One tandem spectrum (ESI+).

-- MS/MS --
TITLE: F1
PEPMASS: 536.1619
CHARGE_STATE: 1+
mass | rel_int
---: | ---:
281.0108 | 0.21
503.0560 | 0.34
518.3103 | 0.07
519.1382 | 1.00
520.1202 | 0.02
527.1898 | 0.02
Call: Likely siloxane background ion. A better scan would help confirm this. (p = 0.93). Retention 129 s.

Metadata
Organism or sample type: Homo sapiens
MS platform: LTQ Orbitrap Velos
Preparation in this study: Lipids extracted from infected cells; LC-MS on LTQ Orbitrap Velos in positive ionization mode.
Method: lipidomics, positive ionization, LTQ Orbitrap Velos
Treatment: icSARS-CoV delta ORF6 mutant infection
Time: 12 h post-infection
Dose: MOI 5
Strain: 2B4
Material: cells
Dataset: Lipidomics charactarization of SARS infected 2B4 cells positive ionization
